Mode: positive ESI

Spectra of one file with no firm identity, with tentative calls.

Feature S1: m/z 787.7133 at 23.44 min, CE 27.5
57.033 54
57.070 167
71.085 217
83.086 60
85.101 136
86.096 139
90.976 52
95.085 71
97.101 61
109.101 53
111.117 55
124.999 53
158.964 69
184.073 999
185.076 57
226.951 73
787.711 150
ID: Fragments with one fitting formula: 111.117 C8H15+, 109.101 C8H13+, 97.101 C7H13+, 95.085 C7H11+, 86.096 C5H12N+, 85.101 C6H13+, 83.086 C6H11+, 71.085 C5H11+, 57.070 C4H9+, 57.033 C3H5O+.

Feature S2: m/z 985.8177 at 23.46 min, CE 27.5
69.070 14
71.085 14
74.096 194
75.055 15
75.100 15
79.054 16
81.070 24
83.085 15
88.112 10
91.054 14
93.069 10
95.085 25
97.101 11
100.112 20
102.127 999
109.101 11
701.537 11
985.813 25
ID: Fragments with one fitting formula: 102.127 C6H16N+, 74.096 C4H12N+.

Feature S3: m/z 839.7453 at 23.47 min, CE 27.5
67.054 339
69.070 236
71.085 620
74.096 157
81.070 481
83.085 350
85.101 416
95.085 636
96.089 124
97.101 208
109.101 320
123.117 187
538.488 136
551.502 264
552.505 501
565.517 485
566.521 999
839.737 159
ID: Ion formula C53H100NaO5+; adduct and structure open. Likely class: Glycerolipids. Another ion of the same compound would help confirm this. Confidence 0.97.
Fragment ions: 839.737 = C53H100NaO5+ (precursor) | 551.502 = C35H67O4+ | 123.117 = C9H15+ | 109.101 = C8H13+ | 97.101 = C7H13+ | 95.085 = C7H11+ | 85.101 = C6H13+ | 83.085 = C6H11+ | 81.070 = C6H9+ | 71.085 = C5H11+ | 69.070 = C5H9+ | 67.054 = C5H7+

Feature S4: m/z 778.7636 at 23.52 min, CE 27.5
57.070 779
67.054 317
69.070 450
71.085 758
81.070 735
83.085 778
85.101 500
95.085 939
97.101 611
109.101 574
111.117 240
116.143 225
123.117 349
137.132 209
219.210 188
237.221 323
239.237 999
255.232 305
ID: Best ion formula, uncertain: C50H100NO4+. Confidence 0.79.
Fragment ions: 255.232 = C16H31O2+ | 239.237 = C16H31O+ | 237.221 = C16H29O+ | 219.210 = C16H27+ | 137.132 = C10H17+ | 123.117 = C9H15+ | 111.117 = C8H15+ | 109.101 = C8H13+ | 97.101 = C7H13+ | 95.085 = C7H11+ | 85.101 = C6H13+ | 83.085 = C6H11+ | 81.070 = C6H9+ | 71.085 = C5H11+ | 69.070 = C5H9+ | 67.054 = C5H7+ | 57.070 = C4H9+

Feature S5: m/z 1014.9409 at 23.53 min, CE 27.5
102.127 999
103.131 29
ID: Best ion formula, uncertain: C65H124NO6+. Confidence 0.72.

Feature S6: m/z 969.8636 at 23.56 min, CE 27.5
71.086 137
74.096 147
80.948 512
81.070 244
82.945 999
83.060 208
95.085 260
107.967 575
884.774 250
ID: Fragments with one fitting formula: 95.085 C7H11+, 83.060 C4H7N2+, 81.070 C6H9+, 74.096 C4H12N+, 71.086 C5H11+.

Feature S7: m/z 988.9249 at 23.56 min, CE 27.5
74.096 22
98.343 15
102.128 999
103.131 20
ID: Best ion formula, uncertain: C63H122NO6+. Likely class: Glycerolipids. Confidence 0.72.

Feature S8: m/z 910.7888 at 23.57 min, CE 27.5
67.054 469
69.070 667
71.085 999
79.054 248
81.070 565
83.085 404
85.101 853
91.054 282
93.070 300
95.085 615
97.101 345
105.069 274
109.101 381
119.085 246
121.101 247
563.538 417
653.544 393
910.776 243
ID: Best ion formula, uncertain: C57H106NaO6+.
